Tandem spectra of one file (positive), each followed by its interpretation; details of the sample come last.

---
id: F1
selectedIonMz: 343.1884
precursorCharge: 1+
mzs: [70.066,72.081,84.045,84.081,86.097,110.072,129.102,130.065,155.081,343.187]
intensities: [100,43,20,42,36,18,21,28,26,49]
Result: Low-mass fragments fit 130.065 C9H8N+, 110.072 C5H8N3+, 86.097 C5H12N+, 84.081 C5H10N+, 84.045 C4H6NO+, 72.081 C4H10N+, 70.066 C4H8N+. Possible markers: 130.065 (indole methylene), 110.072 (histidine immonium), 86.097 (leucine or isoleucine immonium). Ranked ion formulas (unconfirmed): C17H23N6O2+ 0.12. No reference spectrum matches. RT = 88 s

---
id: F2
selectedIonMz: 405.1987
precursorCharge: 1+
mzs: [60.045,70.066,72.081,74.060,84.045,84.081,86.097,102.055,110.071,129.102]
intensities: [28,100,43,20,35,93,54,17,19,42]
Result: C16H29N4O8+; most likely C16H28N4O8 as [M+H]+. No structure assigned. RT = 95 s.
Peak formulas, by exact mass: 129.102 = C6H13N2O+; 110.071 = C5H8N3+; 102.055 = C4H8NO2+; 86.097 = C5H12N+; 84.081 = C5H10N+; 84.045 = C4H6NO+; 74.060 = C3H8NO+; 72.081 = C4H10N+; 70.066 = C4H8N+; 60.045 = C2H6NO+

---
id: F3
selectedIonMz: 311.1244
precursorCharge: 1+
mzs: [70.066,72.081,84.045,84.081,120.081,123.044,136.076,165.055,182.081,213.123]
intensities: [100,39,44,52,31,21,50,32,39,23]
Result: Likely alpha-Glutamyl-Tyrosine, NC(CCC(=O)O)C(=O)NC(Cc1ccc(O)cc1)C(=O)O or a close isomer (C14H18N2O6, [M+H]+). RT = 45 s.
Peak formulas, by exact mass: 213.123 = C10H17N2O3+; 182.081 = C9H12NO3+; 165.055 = C9H9O3+; 136.076 = C8H10NO+; 123.044 = C7H7O2+; 120.081 = C8H10N+; 84.081 = C5H10N+; 84.045 = C4H6NO+; 72.081 = C4H10N+; 70.066 = C4H8N+
Chance of each structure for C14H18N2O6 [M+H]+: Glutamyltyrosine, NC(CCC(=O)NC(Cc1ccc(O)cc1)C(=O)O)C(=O)O (0.25); alpha-Glutamyl-Tyrosine, NC(CCC(=O)O)C(=O)NC(Cc1ccc(O)cc1)C(=O)O (0.06); something else (0.69)

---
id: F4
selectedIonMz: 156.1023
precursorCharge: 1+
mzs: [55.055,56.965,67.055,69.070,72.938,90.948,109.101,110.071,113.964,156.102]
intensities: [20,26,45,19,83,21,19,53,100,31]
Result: Tentative composition C8H14NO2+. This ion alone may not settle the call. RT = 98 s

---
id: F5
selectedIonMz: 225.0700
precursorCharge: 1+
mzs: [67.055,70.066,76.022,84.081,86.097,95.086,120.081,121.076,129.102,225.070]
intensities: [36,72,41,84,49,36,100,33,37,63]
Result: Low-mass fragments fit 121.076 C7H9N2+, 120.081 C8H10N+, 95.086 C7H11+, 84.081 C5H10N+, 70.066 C4H8N+, 67.055 C5H7+. Possible markers: 120.081 (phenylalanine immonium), 84.081 (lysine or pipecolate immonium), 70.066 (proline immonium). Ranked ion formulas (unconfirmed): C10H13N2O2S+ 0.40. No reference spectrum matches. RT = 114 s

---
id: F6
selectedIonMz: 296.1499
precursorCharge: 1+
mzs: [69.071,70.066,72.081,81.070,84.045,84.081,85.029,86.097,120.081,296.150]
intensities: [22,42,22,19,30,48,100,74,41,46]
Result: Tentative composition C15H22NO5+. RT = 94 s.
Peak formulas, by exact mass: 296.150 = precursor; 120.081 = C8H10N+; 86.097 = C5H12N+; 85.029 = C4H5O2+; 84.081 = C5H10N+; 84.045 = C4H6NO+; 81.070 = C6H9+; 72.081 = C4H10N+; 70.066 = C4H8N+; 69.071 = C5H9+

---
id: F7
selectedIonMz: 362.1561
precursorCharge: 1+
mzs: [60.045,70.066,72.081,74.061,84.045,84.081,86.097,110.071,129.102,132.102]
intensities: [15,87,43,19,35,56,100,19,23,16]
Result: C14H24N3O8+; most likely C14H23N3O8 as [M+H]+. No structure assigned. RT = 76 s.
Peak formulas, by exact mass: 132.102 = C6H14NO2+; 129.102 = C6H13N2O+; 110.071 = C5H8N3+; 86.097 = C5H12N+; 84.081 = C5H10N+; 84.045 = C4H6NO+; 74.061 = C3H8NO+; 72.081 = C4H10N+; 70.066 = C4H8N+; 60.045 = C2H6NO+
Chance of each structure for C14H23N3O8 [M+H]+: Asp-Asp-Ile, CCC(C)C(NC(=O)C(CC(=O)O)NC(=O)C(N)CC(=O)O)C(=O)O (0.08); Asp-Asp-Leu, CC(C)CC(NC(=O)C(CC(=O)O)NC(=O)C(N)CC(=O)O)C(=O)O (0.06); something else (0.86)

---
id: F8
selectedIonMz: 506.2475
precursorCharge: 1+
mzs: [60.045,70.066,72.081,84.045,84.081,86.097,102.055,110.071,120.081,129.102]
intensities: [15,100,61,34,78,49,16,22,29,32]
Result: Tentative composition C20H36N5O10+. This ion alone may not settle the call. RT = 40 s.
Peak formulas, by exact mass: 129.102 = C6H13N2O+; 120.081 = C8H10N+; 110.071 = C5H8N3+; 102.055 = C4H8NO2+; 86.097 = C5H12N+; 84.081 = C5H10N+; 84.045 = C4H6NO+; 72.081 = C4H10N+; 70.066 = C4H8N+; 60.045 = C2H6NO+

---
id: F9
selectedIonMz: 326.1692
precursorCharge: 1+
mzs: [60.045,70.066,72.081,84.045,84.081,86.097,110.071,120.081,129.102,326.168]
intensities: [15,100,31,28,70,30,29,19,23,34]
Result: Tentative composition C13H25N3NaO5+. This ion alone may not settle the call. RT = 71 s.
Peak formulas, by exact mass: 326.168 = precursor; 129.102 = C6H13N2O+; 120.081 = C8H10N+; 110.071 = C5H8N3+; 86.097 = C5H12N+; 84.081 = C5H10N+; 84.045 = C4H6NO+; 72.081 = C4H10N+; 70.066 = C4H8N+; 60.045 = C2H6NO+

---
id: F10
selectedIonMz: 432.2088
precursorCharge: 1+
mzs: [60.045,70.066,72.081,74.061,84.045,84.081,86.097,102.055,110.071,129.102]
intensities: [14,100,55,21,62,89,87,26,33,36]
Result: C17H30N5O8+; most likely C17H29N5O8 as [M+H]+. No structure assigned. RT = 68 s.
Peak formulas, by exact mass: 129.102 = C6H13N2O+; 110.071 = C5H8N3+; 102.055 = C4H8NO2+; 86.097 = C5H12N+; 84.081 = C5H10N+; 84.045 = C4H6NO+; 74.061 = C3H8NO+; 72.081 = C4H10N+; 70.066 = C4H8N+; 60.045 = C2H6NO+

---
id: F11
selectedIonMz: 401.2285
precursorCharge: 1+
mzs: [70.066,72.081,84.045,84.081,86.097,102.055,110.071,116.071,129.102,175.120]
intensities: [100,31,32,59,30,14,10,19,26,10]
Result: Low-mass fragments fit 116.071 C5H10NO2+, 110.071 C5H8N3+, 102.055 C4H8NO2+, 86.097 C5H12N+, 84.081 C5H10N+, 84.045 C4H6NO+, 72.081 C4H10N+, 70.066 C4H8N+. Possible markers: 86.097 (leucine or isoleucine immonium), 84.081 (lysine or pipecolate immonium), 84.045 (glutamate or glutamine fragment). Ranked ion formulas (unconfirmed): C19H33N2O7+ 0.47. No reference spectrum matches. RT = 62 s

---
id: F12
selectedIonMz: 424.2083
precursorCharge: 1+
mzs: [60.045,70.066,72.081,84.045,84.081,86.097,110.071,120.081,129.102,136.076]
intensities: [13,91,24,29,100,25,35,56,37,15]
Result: Low-mass fragments fit 120.081 C8H10N+, 110.071 C5H8N3+, 86.097 C5H12N+, 84.081 C5H10N+, 84.045 C4H6NO+, 72.081 C4H10N+, 70.066 C4H8N+, 60.045 C2H6NO+. Possible markers: 120.081 (phenylalanine immonium), 110.071 (histidine immonium), 86.097 (leucine or isoleucine immonium). Ranked ion formulas (unconfirmed): C20H30N3O7+ 0.47. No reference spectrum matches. RT = 58 s

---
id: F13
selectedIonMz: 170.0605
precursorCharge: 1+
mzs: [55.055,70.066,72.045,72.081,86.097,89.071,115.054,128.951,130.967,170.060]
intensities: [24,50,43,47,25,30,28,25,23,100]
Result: Tentative composition C11H8NO+. May be an in-source fragment. RT = 77 s

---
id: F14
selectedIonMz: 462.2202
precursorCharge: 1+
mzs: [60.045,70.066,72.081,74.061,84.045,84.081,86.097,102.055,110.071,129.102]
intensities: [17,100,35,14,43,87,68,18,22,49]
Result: Low-mass fragments fit 110.071 C5H8N3+, 102.055 C4H8NO2+, 86.097 C5H12N+, 84.081 C5H10N+, 84.045 C4H6NO+, 74.061 C3H8NO+, 72.081 C4H10N+, 70.066 C4H8N+, 60.045 C2H6NO+. Possible markers: 110.071 (histidine immonium), 86.097 (leucine or isoleucine immonium), 84.081 (lysine or pipecolate immonium). Ranked ion formulas (unconfirmed): C18H32N5O9+ 0.14. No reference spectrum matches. RT = 45 s

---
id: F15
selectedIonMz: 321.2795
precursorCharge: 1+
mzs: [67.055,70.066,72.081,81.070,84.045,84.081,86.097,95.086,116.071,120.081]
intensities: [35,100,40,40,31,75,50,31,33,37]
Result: Low-mass fragments fit 120.081 C8H10N+, 116.071 C5H10NO2+, 95.086 C7H11+, 86.097 C5H12N+, 84.081 C5H10N+, 84.045 C4H6NO+, 81.070 C6H9+, 72.081 C4H10N+, 70.066 C4H8N+, 67.055 C5H7+. Possible markers: 120.081 (phenylalanine immonium), 86.097 (leucine or isoleucine immonium), 84.081 (lysine or pipecolate immonium). No formula scored well. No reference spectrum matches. RT = 63 s

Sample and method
Sample origin: Mus musculus
Mass spectrometer: Q Exactive Plus
Run details: health: acute Chagas disease (T. cruzi infected); intestine segment position: A; treatment: benznidazole; material: large intestine tissue; time: 10 days of treatment
Dataset: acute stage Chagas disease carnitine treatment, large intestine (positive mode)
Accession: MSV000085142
